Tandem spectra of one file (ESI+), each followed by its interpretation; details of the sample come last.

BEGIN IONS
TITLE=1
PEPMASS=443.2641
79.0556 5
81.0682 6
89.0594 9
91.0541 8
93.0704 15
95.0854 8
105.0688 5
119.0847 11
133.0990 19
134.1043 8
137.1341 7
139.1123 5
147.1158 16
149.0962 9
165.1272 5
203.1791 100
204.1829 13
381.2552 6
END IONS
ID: Tentative composition C23H39O8+. Confidence 0.56. RT = 4.1 min.
Annotated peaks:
  203.1791 C15H23+
  165.1272 C11H17O+
  149.0962 C10H13O+
  147.1158 C11H15+
  119.0847 C9H11+
  105.0688 C8H9+
  95.0854 C7H11+
  93.0704 C7H9+
  91.0541 C7H7+
  89.0594 C4H9O2+
Chance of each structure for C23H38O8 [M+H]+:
  Cochliobolin E, CC(=O)OCC1C2C(COC3OC(CO)C(O)C(O)C3O)=C(C)C1(C)CCC2C(C)C (0.11)
  none of these (0.89)

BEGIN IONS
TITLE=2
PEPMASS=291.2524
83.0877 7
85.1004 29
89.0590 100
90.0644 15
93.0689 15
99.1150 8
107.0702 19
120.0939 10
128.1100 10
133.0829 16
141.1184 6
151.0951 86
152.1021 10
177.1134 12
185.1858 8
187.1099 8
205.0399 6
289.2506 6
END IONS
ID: Likely formula C16H34O4 ([M+H]+, ion C16H35O4+). A better scan would help confirm this. Confidence 0.88. RT = 4.1 min.
Annotated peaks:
  151.0951 C6H15O4+
  120.0939 C9H12+•
  107.0702 C4H11O3+
  93.0689 C7H9+
  85.1004 C6H13+
Chance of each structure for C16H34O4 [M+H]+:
  2-[2-(2-decoxyethoxy)ethoxy]ethanol, CCCCCCCCCCOCCOCCOCCO (0.40)
  2-[2-[2-(3-methylnonoxy)ethoxy]ethoxy]ethanol, CCCCCCC(C)CCOCCOCCOCCO (0.03)
  none of these (0.57)

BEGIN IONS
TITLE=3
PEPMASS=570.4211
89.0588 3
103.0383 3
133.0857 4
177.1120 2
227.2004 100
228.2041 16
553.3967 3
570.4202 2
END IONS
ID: [M+NH4]+ of C28H56O10; probably CCCCCCCCCCCC(=O)OCCOCCOCCOCCOCCOCCOCCOCCO or a near isomer. Likely class: Fatty Acyls. Confidence 0.76. RT = 4.3 min.
Annotated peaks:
  570.4202 C28H60NO10+ precursor
  227.2004 C14H27O2+
Chance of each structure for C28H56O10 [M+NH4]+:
  CCCCCCCCCCCC(=O)OCCOCCOCCOCCOCCOCCOCCOCCO (0.76)
  none of these (0.24)

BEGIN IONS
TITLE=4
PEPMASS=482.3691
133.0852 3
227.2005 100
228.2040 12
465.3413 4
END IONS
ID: [M+NH4]+ of C24H48O8; probably CCCCCCCCCCCC(=O)OCCOCCOCCOCCOCCOCCO or a near isomer. Likely class: Fatty Acyls. Confidence 0.77. RT = 4.4 min.
Annotated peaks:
  465.3413 C24H49O8+
  227.2005 C14H27O2+
Chance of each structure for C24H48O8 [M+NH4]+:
  CCCCCCCCCCCC(=O)OCCOCCOCCOCCOCCOCCO (0.77)
  none of these (0.23)

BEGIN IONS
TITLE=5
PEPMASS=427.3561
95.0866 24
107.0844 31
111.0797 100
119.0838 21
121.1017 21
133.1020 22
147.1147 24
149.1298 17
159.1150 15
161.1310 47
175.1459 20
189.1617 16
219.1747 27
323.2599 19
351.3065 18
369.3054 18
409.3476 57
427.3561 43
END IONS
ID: The ion is C29H47O2+. RT = 4.6 min

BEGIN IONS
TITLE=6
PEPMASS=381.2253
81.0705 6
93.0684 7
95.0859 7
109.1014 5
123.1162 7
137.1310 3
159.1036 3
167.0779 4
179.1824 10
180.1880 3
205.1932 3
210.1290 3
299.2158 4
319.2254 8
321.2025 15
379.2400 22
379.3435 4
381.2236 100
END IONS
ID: Tentative composition C19H34NaO6+. A better scan would help confirm this. RT = 4.7 min

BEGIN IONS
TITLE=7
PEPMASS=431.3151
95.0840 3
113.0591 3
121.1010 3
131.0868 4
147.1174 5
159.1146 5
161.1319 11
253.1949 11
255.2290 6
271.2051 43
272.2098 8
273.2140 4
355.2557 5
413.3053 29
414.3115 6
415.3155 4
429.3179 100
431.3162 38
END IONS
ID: Likely formula C27H42O4 ([M+H]+, ion C27H43O4+). RT = 4.7 min

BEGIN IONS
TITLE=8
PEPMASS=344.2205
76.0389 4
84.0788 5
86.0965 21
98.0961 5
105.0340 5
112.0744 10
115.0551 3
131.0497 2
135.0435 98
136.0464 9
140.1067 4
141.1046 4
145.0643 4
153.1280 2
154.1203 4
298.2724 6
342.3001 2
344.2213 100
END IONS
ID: Low-mass fragments fit 86.0965 C5H12N+. Possible markers: 86.0965 (leucine or isoleucine immonium). Ranked ion formulas (unconfirmed): C21H30NO3+ (score 0.15, explains 45%). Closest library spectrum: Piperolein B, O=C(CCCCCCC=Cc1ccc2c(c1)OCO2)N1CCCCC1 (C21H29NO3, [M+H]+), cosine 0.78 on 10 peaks; too weak to name it. RT = 4.7 min

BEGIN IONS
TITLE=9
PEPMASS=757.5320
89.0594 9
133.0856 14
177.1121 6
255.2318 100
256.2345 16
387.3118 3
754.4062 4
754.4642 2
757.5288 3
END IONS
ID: [M+H]+ of C38H76O14; a weak lead is CCCCCCCCCCCCCC(=O)OCCOCCOCCOCCOCCOCCOCCOCCOCCOCCOCCOCCO or something close to it. Confidence 0.55. RT = 4.8 min.
Annotated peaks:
  757.5288 C38H77O14+ precursor
  255.2318 C16H31O2+
  177.1121 C8H17O4+
  133.0856 C6H13O3+
  89.0594 C4H9O2+
Chance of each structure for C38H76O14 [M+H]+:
  CCCCCCCCCCCCCC(=O)OCCOCCOCCOCCOCCOCCOCCOCCOCCOCCOCCOCCO (0.55)
  none of these (0.45)

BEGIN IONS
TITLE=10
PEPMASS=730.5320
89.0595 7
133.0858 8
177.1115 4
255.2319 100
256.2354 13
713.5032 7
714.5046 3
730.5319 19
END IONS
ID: [M+NH4]+ of C36H72O13; probably CCCCCCCCCCCCCC(=O)OCCOCCOCCOCCOCCOCCOCCOCCOCCOCCOCCO or a near isomer. Likely class: Fatty Acyls. Confidence 0.73. RT = 4.8 min.
Annotated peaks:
  730.5319 C36H76NO13+ precursor
  713.5032 C36H73O13+
  255.2319 C16H31O2+
  177.1115 C8H17O4+
  133.0858 C6H13O3+
  89.0595 C4H9O2+
Chance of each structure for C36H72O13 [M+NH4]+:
  CCCCCCCCCCCCCC(=O)OCCOCCOCCOCCOCCOCCOCCOCCOCCOCCOCCO (0.73)
  none of these (0.27)

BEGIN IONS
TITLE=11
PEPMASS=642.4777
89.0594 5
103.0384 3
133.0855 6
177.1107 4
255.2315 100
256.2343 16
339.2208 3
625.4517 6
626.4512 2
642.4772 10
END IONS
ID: [M+NH4]+ of C32H64O11; a weak lead is CCCCCCCCCCCCCC(=O)OCCOCCOCCOCCOCCOCCOCCOCCOCCO or something close to it. Likely class: Fatty Acyls. Confidence 0.66. RT = 4.9 min.
Annotated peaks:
  642.4772 C32H68NO11+ precursor
  625.4517 C32H65O11+
  255.2315 C16H31O2+
  177.1107 C8H17O4+
  133.0855 C6H13O3+
  89.0594 C4H9O2+
Chance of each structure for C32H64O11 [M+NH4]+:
  CCCCCCCCCCCCCC(=O)OCCOCCOCCOCCOCCOCCOCCOCCOCCO (0.66)
  none of these (0.34)

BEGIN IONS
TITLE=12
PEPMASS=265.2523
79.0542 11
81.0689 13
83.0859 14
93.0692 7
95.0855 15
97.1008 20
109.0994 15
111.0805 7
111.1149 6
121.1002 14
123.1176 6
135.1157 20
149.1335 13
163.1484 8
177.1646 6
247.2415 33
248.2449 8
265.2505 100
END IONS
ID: The ion is C18H33O+. Confidence 1.00. RT = 4.9 min.
Annotated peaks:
  265.2505 C18H33O+ precursor
  247.2415 C18H31+
  163.1484 C12H19+
  135.1157 C10H15+
  121.1002 C9H13+
  111.0805 C7H11O+
  97.1008 C7H13+
  95.0855 C7H11+
  93.0692 C7H9+
  83.0859 C6H11+
  81.0689 C6H9+
  79.0542 C6H7+

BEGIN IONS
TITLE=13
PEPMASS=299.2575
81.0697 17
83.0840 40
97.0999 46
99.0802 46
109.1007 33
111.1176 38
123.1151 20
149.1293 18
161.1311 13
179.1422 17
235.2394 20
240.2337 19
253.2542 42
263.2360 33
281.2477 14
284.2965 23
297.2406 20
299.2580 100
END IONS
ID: The ion is C18H35O3+. A better scan would help confirm this. RT = 5.0 min

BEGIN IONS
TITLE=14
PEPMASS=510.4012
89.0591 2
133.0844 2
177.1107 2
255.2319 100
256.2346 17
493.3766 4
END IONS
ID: [M+NH4]+ of C26H52O8; a weak lead is CCCCCCCCCCCCCC(=O)OCCOCCOCCOCCOCCOCCO or something close to it. Confidence 0.60. RT = 5.0 min.
Annotated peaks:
  255.2319 C16H31O2+
Chance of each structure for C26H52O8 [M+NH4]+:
  CCCCCCCCCCCCCC(=O)OCCOCCOCCOCCOCCOCCO (0.60)
  none of these (0.40)

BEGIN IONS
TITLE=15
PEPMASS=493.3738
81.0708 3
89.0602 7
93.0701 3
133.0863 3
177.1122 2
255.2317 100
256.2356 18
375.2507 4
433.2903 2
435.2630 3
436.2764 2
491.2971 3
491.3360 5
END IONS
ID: [M+H]+ of C26H52O8; a weak lead is CCCCCCCCCCCCCC(=O)OCCOCCOCCOCCOCCOCCO or something close to it. Likely class: Fatty Acyls. Confidence 0.66. RT = 5.1 min.
Annotated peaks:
  255.2317 C16H31O2+
  89.0602 C4H9O2+
Chance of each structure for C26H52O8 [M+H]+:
  CCCCCCCCCCCCCC(=O)OCCOCCOCCOCCOCCOCCO (0.66)
  none of these (0.34)

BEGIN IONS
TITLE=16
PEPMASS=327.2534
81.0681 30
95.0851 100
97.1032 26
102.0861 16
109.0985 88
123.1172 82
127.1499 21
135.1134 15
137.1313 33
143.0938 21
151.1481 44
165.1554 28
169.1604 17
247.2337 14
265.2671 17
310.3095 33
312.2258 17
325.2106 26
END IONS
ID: Tentative composition C19H35O4+. A better scan would help confirm this. Some main peaks are unassigned, so the spectrum may be mixed. RT = 5.1 min

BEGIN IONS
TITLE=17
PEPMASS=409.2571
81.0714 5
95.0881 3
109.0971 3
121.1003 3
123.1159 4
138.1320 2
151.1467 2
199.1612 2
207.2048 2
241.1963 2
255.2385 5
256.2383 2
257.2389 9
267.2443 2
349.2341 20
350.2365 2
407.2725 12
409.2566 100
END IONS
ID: Tentative composition C21H38NaO6+. A better scan would help confirm this. RT = 5.2 min

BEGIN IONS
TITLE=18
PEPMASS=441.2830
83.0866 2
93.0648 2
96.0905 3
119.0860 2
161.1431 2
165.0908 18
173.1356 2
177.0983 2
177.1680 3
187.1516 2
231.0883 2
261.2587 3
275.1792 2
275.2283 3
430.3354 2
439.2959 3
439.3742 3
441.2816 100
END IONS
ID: Low-mass fragments fit 165.0908 C10H13O2+. No formula scored well. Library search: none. RT = 5.2 min

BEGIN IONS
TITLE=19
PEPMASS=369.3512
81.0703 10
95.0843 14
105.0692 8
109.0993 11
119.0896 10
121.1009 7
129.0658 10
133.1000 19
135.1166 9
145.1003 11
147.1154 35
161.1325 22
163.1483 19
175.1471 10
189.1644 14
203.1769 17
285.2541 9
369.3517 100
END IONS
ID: The ion is C27H45+. RT = 5.2 min

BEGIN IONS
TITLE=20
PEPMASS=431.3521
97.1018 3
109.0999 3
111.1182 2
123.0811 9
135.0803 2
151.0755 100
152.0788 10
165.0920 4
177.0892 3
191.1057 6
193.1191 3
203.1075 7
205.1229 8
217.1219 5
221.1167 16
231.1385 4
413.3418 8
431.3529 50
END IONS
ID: Tentative composition C28H47O3+. A better scan would help confirm this. Confidence 0.70. RT = 5.3 min.
Annotated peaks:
  221.1167 C13H17O3+
  217.1219 C14H17O2+
  191.1057 C12H15O2+
  151.0755 C9H11O2+

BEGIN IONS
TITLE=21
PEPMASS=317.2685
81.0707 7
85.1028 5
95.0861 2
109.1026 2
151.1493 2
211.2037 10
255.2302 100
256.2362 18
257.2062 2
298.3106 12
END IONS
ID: [M+H]+ of C18H36O4; a weak lead is 2-(2-hydroxyethoxy)ethyl tetradecanoate, CCCCCCCCCCCCCC(=O)OCCOCCO or something close to it. Likely class: Fatty Acyls. A better scan would help confirm this. Confidence 0.69. RT = 5.4 min.
Annotated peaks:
  255.2302 C16H31O2+
Chance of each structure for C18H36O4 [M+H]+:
  2-(2-hydroxyethoxy)ethyl tetradecanoate, CCCCCCCCCCCCCC(=O)OCCOCCO (0.69)
  none of these (0.31)

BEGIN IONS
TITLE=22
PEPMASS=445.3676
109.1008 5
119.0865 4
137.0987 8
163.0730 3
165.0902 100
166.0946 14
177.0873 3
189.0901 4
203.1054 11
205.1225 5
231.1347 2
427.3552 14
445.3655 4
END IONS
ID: Likely formula C29H48O3 ([M+H]+, ion C29H49O3+). Likely class: Prenol lipids. A better scan would help confirm this. Confidence 0.85. RT = 5.5 min.
Annotated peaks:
  445.3655 C29H49O3+ precursor
  427.3552 C29H47O2+
  205.1225 C13H17O2+
  203.1054 C13H15O2+
  165.0902 C10H13O2+
  109.1008 C8H13+
Chance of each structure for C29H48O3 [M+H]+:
  Cc1c(C)c2c(c(C)c1O)CCC(C)(CCCC(C)CCCC(C)CCCC(C)C=O)O2 (in silico) (0.08)
  Cc1c(C)c2c(c(C)c1O)CCC(C)(CCCC(C)CCCC(C)CCCC1(C)CO1)O2 (in silico) (0.04)
  Cc1c(C)c2c(c(C)c1O)CC(=O)C(C)(CCCC(C)CCCC(C)CCCC(C)C)O2 (0.03)
  none of these (0.85)

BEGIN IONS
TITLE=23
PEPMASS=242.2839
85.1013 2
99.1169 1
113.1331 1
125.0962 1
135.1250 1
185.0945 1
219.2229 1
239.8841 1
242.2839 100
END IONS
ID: The ion is C16H36N+. RT = 5.5 min

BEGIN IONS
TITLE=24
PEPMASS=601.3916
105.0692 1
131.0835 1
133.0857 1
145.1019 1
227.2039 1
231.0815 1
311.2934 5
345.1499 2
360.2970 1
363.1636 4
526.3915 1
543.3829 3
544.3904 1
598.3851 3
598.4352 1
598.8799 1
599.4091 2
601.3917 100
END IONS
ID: Tentative composition C30H58NaO10+. RT = 5.7 min

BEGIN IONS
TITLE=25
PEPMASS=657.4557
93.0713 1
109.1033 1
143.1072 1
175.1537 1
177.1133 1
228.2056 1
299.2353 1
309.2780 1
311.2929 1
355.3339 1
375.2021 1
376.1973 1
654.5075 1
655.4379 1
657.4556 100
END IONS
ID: Tentative composition C34H66NaO10+. This ion alone may not settle the call. RT = 5.7 min

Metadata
Source: Homo sapiens
MS platform: maXis
Study design: Stool or swab samples from American Gut Project participants were compared by dietary plant diversity: people eating more than 30 types of plants per week versus fewer than 10. Untargeted LC-MS data were processed with MZmine for feature-based molecular networking.
Method: maXis QTOF LC-MS
Data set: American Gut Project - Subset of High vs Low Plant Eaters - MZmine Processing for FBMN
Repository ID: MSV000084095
